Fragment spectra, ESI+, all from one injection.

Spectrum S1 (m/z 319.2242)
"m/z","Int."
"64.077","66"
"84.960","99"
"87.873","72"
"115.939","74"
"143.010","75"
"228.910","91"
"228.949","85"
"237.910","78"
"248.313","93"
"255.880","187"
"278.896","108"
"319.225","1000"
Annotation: Tentative composition C18H32NaO3+. Another ion of the same compound would help confirm this. RT = 487 s

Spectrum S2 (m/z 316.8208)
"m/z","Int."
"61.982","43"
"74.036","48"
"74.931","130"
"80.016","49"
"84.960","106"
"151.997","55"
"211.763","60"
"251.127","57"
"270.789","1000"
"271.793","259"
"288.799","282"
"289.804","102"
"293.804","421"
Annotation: Likely inorganic or metal-containing ion. RT = 29 s

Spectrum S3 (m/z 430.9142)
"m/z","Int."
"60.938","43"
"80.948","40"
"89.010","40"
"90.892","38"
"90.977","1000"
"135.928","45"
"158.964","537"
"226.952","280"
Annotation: Likely salt cluster ion: C6H6O12Na7+. RT = 539 s

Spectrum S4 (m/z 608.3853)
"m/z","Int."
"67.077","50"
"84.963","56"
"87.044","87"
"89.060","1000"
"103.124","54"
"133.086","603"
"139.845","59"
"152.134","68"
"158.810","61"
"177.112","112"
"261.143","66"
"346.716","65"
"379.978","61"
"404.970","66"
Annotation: Tentative composition C26H58NO14+. This spectrum alone may not be enough to confirm it. RT = 256 s.
Structure candidates for C26H54O14 [M+NH4]+, most likely first: HO-PEG13-OH, OCCOCCOCCOCCOCCOCCOCCOCCOCCOCCOCCOCCOCCO, p=46%; not listed, p=54%
Annotated peaks: 87.044 = C4H7O2+; 89.060 = C4H9O2+; 133.086 = C6H13O3+; 177.112 = C8H17O4+

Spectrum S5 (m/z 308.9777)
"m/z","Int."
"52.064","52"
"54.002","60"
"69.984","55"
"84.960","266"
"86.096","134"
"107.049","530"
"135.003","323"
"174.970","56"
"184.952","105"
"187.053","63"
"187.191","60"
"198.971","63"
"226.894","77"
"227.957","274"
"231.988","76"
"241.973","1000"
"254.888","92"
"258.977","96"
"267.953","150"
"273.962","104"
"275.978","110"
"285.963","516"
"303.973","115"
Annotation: Likely inorganic or metal-containing ion. RT = 23 s

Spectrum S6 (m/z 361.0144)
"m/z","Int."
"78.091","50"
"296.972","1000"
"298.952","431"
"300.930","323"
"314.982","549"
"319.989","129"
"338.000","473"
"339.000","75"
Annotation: Likely inorganic or metal-containing ion. RT = 367 s

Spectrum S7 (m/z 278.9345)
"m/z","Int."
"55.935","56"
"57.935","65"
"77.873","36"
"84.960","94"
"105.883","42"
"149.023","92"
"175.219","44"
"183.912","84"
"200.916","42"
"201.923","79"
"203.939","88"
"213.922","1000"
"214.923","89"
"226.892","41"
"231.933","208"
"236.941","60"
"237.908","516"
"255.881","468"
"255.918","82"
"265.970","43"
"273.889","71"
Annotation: Likely inorganic or metal-containing ion. RT = 152 s

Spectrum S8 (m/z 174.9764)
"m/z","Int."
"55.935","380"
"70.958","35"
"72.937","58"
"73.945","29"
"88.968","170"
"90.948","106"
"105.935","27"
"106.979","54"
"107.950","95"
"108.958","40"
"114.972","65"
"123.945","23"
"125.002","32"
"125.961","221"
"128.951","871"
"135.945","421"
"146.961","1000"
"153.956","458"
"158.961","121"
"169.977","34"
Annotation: Likely inorganic or metal-containing ion. RT = 127 s

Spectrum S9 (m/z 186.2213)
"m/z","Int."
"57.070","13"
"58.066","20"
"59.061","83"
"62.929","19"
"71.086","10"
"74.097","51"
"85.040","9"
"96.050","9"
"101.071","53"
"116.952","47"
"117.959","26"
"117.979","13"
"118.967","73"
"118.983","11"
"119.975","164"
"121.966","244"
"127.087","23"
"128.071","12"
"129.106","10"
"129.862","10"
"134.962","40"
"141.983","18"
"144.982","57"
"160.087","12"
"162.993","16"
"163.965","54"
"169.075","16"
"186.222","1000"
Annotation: The ion is C12H28N+. This scan alone may not settle the call. RT = 764 s

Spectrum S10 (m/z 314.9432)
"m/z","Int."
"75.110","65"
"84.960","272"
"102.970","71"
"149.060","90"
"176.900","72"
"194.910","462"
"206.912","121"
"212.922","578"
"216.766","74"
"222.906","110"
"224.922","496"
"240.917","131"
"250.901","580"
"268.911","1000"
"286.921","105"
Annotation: Likely inorganic or metal-containing ion. RT = 496 s

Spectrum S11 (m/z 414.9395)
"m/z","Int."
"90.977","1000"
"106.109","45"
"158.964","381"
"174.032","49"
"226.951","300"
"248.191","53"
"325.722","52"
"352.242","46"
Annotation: Likely inorganic or metal-containing ion. RT = 579 s

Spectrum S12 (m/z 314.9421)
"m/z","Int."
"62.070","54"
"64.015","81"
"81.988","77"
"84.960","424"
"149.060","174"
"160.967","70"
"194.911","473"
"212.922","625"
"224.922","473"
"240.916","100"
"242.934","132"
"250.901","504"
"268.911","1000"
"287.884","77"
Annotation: Likely inorganic or metal-containing ion. RT = 465 s

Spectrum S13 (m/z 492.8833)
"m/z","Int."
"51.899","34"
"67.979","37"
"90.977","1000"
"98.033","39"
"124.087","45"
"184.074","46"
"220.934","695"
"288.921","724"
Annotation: Likely inorganic or metal-containing ion. RT = 773 s

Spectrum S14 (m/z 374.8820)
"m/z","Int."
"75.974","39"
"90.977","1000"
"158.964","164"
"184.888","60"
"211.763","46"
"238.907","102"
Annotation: Likely inorganic or metal-containing ion. RT = 535 s

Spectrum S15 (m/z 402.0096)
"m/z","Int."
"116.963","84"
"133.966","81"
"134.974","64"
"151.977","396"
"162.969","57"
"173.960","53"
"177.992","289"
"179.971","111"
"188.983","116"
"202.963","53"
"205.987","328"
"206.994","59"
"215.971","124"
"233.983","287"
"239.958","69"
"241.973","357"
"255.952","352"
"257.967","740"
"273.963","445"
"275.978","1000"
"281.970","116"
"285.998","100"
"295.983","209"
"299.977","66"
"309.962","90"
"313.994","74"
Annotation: Likely inorganic or metal-containing ion. RT = 23 s

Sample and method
Source: Homo sapiens
Instrument: Q Exactive
Extract: 80% ethanol
Dose: dilution factor 25
Material: serum (NIST SRM 1950)
Method: Luna 1.6 um C18 PS
Data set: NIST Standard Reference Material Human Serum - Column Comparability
